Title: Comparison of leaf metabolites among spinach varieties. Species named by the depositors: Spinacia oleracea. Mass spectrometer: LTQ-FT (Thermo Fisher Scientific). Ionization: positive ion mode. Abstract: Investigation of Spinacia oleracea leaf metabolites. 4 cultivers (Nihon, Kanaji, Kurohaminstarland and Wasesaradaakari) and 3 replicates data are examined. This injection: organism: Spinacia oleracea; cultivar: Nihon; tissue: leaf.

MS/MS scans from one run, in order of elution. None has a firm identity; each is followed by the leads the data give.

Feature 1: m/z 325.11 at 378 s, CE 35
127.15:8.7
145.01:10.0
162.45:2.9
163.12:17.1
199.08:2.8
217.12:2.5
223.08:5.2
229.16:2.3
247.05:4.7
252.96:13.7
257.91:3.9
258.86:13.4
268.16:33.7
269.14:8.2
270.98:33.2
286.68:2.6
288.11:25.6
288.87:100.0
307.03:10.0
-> Best ion formula, uncertain: C12H21O10+. This spectrum alone may not be enough to confirm it.

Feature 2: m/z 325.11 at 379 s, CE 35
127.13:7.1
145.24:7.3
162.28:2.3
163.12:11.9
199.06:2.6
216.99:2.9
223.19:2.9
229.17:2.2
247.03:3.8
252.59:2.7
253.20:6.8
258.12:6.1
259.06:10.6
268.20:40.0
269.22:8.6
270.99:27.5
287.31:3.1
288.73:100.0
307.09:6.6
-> Best ion formula, uncertain: C12H21O10+. This spectrum alone may not be enough to confirm it.

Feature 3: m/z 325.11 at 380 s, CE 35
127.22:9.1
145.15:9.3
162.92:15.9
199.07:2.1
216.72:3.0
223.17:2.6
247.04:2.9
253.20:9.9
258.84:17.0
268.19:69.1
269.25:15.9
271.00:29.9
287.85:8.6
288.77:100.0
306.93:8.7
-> Best ion formula, uncertain: C12H21O10+. This spectrum alone may not be enough to confirm it.

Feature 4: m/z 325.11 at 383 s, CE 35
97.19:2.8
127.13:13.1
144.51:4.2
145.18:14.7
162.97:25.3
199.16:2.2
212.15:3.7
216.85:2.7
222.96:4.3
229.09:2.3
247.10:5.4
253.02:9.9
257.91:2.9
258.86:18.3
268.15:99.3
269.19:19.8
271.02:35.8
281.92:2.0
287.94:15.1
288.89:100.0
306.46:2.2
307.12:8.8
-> Best ion formula, uncertain: C12H21O10+. This spectrum alone may not be enough to confirm it.

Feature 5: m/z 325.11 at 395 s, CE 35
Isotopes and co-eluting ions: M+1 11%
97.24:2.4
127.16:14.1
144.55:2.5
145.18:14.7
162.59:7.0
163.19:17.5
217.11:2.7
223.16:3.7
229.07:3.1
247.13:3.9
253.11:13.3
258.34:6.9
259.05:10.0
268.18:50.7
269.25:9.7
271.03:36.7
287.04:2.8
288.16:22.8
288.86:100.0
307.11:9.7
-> Best ion formula, uncertain: C12H21O10+. This spectrum alone may not be enough to confirm it.

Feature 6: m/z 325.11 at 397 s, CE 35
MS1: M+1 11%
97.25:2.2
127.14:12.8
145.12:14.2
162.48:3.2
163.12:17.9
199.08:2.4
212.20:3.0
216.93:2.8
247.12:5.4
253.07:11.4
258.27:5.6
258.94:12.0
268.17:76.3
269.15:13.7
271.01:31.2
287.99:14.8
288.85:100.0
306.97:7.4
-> Best ion formula, uncertain: C12H21O10+. This spectrum alone may not be enough to confirm it.

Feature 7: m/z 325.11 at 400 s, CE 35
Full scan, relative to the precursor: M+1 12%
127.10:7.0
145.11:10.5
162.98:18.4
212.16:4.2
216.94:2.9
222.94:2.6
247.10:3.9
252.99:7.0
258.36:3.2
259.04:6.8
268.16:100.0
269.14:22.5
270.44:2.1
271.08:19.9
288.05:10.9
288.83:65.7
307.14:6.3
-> Best ion formula, uncertain: C12H21O10+. This spectrum alone may not be enough to confirm it.

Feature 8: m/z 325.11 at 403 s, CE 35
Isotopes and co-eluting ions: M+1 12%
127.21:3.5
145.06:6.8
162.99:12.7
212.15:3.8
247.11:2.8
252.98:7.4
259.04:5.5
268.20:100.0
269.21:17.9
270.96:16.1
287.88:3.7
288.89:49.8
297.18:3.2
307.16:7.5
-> Best ion formula, uncertain: C12H21O10+. This spectrum alone may not be enough to confirm it.

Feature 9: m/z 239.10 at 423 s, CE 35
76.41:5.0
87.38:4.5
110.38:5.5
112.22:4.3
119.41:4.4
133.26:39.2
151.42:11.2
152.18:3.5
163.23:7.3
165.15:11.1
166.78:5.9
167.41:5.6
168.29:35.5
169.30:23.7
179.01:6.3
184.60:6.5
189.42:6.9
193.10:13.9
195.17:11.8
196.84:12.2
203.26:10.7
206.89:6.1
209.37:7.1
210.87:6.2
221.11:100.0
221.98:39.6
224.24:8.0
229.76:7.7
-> Best ion formula, uncertain: C11H15N2O4+. This spectrum alone may not be enough to confirm it.

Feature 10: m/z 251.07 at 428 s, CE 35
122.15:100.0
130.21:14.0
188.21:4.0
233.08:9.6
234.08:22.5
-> Best ion formula, uncertain: C8H15N2O5S+. This spectrum alone may not be enough to confirm it.

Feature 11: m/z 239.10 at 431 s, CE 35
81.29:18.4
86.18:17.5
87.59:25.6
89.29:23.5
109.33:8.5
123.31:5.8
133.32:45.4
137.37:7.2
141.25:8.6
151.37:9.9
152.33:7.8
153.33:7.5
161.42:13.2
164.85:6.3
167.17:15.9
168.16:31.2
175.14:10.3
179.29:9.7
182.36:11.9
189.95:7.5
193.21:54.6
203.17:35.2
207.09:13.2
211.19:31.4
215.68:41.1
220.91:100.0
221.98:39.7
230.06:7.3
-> Best ion formula, uncertain: C11H15N2O4+. This spectrum alone may not be enough to confirm it.

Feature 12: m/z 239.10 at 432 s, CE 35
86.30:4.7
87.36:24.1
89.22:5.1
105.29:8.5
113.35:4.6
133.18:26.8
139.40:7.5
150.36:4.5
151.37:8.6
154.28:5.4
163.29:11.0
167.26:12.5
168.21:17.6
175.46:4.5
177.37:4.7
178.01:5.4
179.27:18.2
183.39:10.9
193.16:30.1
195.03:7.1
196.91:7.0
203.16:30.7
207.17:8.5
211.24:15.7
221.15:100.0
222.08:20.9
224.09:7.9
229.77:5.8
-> Best ion formula, uncertain: C11H15N2O4+. This spectrum alone may not be enough to confirm it.

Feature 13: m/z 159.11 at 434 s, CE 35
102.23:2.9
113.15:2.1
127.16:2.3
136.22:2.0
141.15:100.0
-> Best ion formula, uncertain: C7H15N2O2+. This spectrum alone may not be enough to confirm it.

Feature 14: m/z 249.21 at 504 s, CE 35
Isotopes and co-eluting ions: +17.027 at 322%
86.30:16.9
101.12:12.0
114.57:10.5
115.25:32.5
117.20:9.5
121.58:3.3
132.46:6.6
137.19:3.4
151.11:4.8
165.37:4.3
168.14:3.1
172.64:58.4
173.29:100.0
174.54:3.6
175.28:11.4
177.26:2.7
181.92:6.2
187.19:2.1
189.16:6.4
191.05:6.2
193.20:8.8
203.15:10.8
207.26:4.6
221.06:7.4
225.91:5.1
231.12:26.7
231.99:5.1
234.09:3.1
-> Best ion formula, uncertain: C13H29O4+. This spectrum alone may not be enough to confirm it.

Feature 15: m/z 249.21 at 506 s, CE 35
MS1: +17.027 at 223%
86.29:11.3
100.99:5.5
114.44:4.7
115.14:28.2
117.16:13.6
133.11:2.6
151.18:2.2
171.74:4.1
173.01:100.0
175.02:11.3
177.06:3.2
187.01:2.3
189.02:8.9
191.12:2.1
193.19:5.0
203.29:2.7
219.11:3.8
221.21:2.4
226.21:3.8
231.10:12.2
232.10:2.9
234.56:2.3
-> Best ion formula, uncertain: C13H29O4+. This spectrum alone may not be enough to confirm it.

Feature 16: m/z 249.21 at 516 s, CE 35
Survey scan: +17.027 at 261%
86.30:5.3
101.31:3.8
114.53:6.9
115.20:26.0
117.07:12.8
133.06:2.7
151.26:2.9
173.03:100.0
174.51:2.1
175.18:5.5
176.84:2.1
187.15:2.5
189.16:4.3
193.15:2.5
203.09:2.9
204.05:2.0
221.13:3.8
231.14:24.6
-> Best ion formula, uncertain: C13H29O4+. This spectrum alone may not be enough to confirm it.

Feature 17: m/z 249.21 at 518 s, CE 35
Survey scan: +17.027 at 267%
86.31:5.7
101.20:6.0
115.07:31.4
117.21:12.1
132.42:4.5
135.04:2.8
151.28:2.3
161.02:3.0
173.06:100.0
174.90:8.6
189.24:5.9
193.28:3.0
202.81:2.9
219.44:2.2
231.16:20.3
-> Best ion formula, uncertain: C13H29O4+. This spectrum alone may not be enough to confirm it.

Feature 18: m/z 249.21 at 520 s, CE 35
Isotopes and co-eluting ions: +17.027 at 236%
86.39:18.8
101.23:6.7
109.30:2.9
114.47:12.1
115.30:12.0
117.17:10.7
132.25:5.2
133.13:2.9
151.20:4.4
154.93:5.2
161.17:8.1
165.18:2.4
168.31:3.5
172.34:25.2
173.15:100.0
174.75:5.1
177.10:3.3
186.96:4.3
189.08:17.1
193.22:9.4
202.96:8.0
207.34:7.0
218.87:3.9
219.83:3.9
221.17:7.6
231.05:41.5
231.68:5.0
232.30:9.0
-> Best ion formula, uncertain: C13H29O4+. This spectrum alone may not be enough to confirm it.

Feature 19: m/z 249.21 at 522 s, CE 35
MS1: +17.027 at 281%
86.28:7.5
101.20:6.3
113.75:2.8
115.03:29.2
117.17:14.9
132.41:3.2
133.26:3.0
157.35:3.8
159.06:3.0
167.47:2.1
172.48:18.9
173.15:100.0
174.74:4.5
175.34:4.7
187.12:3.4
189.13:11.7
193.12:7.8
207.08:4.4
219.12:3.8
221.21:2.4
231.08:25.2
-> Best ion formula, uncertain: C13H29O4+. This spectrum alone may not be enough to confirm it.
